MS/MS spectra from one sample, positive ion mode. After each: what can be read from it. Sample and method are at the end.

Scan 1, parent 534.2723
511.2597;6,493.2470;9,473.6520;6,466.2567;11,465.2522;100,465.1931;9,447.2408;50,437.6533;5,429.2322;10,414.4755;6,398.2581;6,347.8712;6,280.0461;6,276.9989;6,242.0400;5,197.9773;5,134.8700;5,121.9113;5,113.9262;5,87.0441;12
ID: Low-mass fragments fit 87.0441 C4H7O2+. Tentative formulas, best first: C25H44NO9S+, score 0.19. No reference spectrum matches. tR 5.0 min.

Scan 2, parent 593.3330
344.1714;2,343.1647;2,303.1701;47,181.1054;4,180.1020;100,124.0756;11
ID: [M+H]+ of C33H44N4O6; best candidate, uncertain: Urobilinogen, CCC1=C(C)C(Cc2[nH]c(Cc3[nH]c(CC4NC(=O)C(C)=C4CC)c(C)c3CCC(=O)O)c(CCC(=O)O)c2C)NC1=O. (p = 0.70). tR 5.0 min.
Assigned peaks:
- m/z 124.0756 C7H10NO+
- m/z 180.1020 C10H14NO2+
- m/z 303.1701 C17H23N2O3+
Chance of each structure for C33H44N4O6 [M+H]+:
- 70% Urobilinogen, CCC1=C(C)C(Cc2[nH]c(Cc3[nH]c(CC4NC(=O)C(C)=C4CC)c(C)c3CCC(=O)O)c(CCC(=O)O)c2C)NC1=O
- 6% CCC1=C(C)C(Cc2[nH]c(Cc3[nH]c(CC4NC(=O)C(CC)=C4C)c(C)c3CCC(=O)O)c(CCC(=O)O)c2C)NC1=O
- 24% none of these

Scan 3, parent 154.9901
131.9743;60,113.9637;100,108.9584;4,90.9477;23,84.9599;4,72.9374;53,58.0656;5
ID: Likely inorganic or metal-containing ion. (p = 0.80). tR 5.1 min.

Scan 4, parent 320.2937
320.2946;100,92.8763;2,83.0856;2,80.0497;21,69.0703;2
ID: Best ion formula, uncertain: C21H38NO+. This scan alone may not settle the call. (p = 0.85). tR 5.1 min.
Assigned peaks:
- m/z 69.0703 C5H9+
- m/z 80.0497 C5H6N+
- m/z 83.0856 C6H11+
- m/z 320.2946 C21H38NO+ (precursor)
Chance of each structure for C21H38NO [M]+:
- 12% 16-pyridin-1-ium-1-ylhexadecan-1-ol, OCCCCCCCCCCCCCCCC[n+]1ccccc1
- 88% none of these

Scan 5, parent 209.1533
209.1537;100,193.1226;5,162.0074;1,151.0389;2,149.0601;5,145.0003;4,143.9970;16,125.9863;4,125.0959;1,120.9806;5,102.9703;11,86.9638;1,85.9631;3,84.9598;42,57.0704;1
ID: Best ion formula, uncertain: C13H21O2+. This ion alone may not settle the call. tR 5.1 min.

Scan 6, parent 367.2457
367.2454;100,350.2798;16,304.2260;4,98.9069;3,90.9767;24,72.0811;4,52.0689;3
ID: Best ion formula, uncertain: C19H36NaO5+. This ion alone may not settle the call. tR 5.1 min.

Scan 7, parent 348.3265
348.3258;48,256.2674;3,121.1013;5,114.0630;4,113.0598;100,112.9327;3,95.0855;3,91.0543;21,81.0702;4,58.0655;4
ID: C23H42NO+; most likely C23H42NO as [M]+. No structure assigned. Much of the strong signal is not assigned to this ion. tR 5.1 min.

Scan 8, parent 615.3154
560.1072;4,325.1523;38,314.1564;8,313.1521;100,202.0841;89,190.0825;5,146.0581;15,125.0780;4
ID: Likely Urobilinogen, CCC1=C(C)C(Cc2[nH]c(Cc3[nH]c(CC4NC(=O)C(C)=C4CC)c(C)c3CCC(=O)O)c(CCC(=O)O)c2C)NC1=O (C33H44N4O6, [M+Na]+). (p = 0.73). tR 5.1 min.
Assigned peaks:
- m/z 146.0581 C7H9NNaO+
- m/z 190.0825 C6H12N3O4+
- m/z 202.0841 C10H13NNaO2+
Chance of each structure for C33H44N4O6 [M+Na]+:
- 73% Urobilinogen, CCC1=C(C)C(Cc2[nH]c(Cc3[nH]c(CC4NC(=O)C(C)=C4CC)c(C)c3CCC(=O)O)c(CCC(=O)O)c2C)NC1=O
- 8% CCC1=C(C)C(Cc2[nH]c(Cc3[nH]c(CC4NC(=O)C(CC)=C4C)c(C)c3CCC(=O)O)c(CCC(=O)O)c2C)NC1=O
- 19% none of these

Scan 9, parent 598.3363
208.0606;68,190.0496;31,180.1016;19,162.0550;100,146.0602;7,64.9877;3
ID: Tentative formulas, best first: C34H48NO8+, score 0.60; C27H53NO11P+, score 0.23. Assuming C34H48NO8+: fragment formulas: 208.0606 C10H10NO4+, 190.0496 C10H8NO3+, 180.1016 C10H14NO2+, 162.0550 C9H8NO2+, 146.0602 C9H8NO+. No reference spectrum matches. tR 5.2 min.

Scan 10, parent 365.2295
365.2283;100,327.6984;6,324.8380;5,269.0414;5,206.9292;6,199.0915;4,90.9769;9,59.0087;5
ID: Best ion formula, uncertain: C19H34NaO5+. This ion alone may not settle the call. tR 5.2 min.

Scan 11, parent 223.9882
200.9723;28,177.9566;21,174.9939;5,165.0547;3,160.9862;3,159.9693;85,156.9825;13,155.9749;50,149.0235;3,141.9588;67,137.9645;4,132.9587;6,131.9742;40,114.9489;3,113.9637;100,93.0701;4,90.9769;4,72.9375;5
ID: Likely inorganic or metal-containing ion. (p = 0.80). tR 5.2 min.

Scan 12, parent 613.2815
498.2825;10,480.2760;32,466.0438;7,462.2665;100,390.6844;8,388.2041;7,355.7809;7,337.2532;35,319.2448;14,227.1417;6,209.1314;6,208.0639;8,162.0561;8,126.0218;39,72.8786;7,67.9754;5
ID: Tentatively 3-Sulfocholyltaurine, CC(CCC(=O)NCCS(=O)(=O)O)C1CCC2C3C(O)CC4CC(OS(=O)(=O)O)CCC4(C)C3CC(O)C12C or a related isomer (C26H45NO10S2, [M+NH4]+). (p = 0.52). tR 5.2 min.
Assigned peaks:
- m/z 126.0218 C2H8NO3S+
- m/z 208.0639 C7H14NO4S+
- m/z 209.1314 C8H21N2O2S+
- m/z 319.2448 C21H35S+
Chance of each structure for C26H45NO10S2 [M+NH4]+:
- 28% 3-Sulfocholyltaurine, CC(CCC(=O)NCCS(=O)(=O)O)C1CCC2C3C(O)CC4CC(OS(=O)(=O)O)CCC4(C)C3CC(O)C12C
- 14% CC(CCC(=O)NCCS(=O)(=O)O)C1CCC2C3C(OS(=O)(=O)O)CC4CC(O)CCC4(C)C3CC(O)C12C
- 3% CC(CCC(=O)NCCS(=O)(=O)O)C1CCC2C3C(O)CC4CC(O)CCC4(C)C3CC(OS(=O)(=O)O)C12C (in silico)
- 55% none of these

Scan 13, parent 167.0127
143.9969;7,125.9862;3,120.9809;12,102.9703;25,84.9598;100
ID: Likely inorganic or metal-containing ion. (p = 0.80). tR 5.3 min.

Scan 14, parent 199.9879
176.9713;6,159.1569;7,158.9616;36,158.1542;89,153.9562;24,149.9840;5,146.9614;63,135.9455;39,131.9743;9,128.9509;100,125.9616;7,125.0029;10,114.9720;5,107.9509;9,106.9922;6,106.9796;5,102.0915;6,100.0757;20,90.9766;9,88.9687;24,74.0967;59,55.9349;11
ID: Likely inorganic or metal-containing ion. (p = 0.80). tR 5.3 min.

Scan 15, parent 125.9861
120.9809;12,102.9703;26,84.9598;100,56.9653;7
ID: Probably not a sample metabolite as such: calcium adduct ion, CaC3H4NO2+. (p = 0.65). tR 5.4 min.

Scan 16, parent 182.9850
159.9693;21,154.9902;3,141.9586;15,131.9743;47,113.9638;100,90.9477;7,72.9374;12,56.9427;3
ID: Likely inorganic or metal-containing ion. (p = 0.80). tR 5.4 min.

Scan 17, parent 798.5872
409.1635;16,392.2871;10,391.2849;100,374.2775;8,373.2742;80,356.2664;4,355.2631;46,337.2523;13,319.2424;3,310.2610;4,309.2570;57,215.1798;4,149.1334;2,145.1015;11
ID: Likely 12-Ketolithocholic acid, CC(CCC(=O)O)C1CCC2C3CCC4CC(O)CCC4(C)C3CC(=O)C12C or a close isomer (C24H38O4, [2M+NH4]+). Likely class: Steroids and steroid derivatives. This ion alone may not settle the call. (p = 0.77). tR 5.4 min.
Assigned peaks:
- m/z 145.1015 C11H13+
- m/z 309.2570 C23H33+
- m/z 337.2523 C24H33O+
- m/z 355.2631 C24H35O2+
- m/z 373.2742 C24H37O3+
- m/z 391.2849 C24H39O4+
- m/z 409.1635 C24H25O6+

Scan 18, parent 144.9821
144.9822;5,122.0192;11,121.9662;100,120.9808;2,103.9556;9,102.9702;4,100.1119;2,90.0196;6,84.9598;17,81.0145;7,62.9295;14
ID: Likely inorganic or metal-containing ion. (p = 0.80). tR 5.4 min.

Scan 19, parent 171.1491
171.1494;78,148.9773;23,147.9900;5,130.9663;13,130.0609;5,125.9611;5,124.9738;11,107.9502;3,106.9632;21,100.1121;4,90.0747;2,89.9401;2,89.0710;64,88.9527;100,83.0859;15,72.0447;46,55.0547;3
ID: C9H19N2O+; most likely C9H18N2O as [M+H]+. No structure assigned. tR 5.4 min.

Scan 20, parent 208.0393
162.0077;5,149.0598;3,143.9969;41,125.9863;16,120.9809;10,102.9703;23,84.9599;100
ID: Probably not a sample metabolite as such: calcium adduct ion, CaC7H10N3O2+. (p = 0.80). tR 5.5 min.

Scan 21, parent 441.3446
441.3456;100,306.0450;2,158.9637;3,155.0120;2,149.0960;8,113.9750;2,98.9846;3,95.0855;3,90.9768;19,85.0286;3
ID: The ion is C26H46N2NaO2+. This ion alone may not settle the call. tR 5.5 min.

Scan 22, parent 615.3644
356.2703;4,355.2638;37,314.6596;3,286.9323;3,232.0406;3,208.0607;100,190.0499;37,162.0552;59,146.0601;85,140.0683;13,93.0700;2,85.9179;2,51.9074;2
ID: Best ion formula, uncertain: C34H51N2O8+. Likely class: Steroids and steroid derivatives. (p = 0.65). tR 5.5 min.
Assigned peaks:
- m/z 146.0601 C9H8NO+
- m/z 162.0552 C9H8NO2+
- m/z 190.0499 C10H8NO3+
- m/z 208.0607 C10H10NO4+
- m/z 355.2638 C24H35O2+
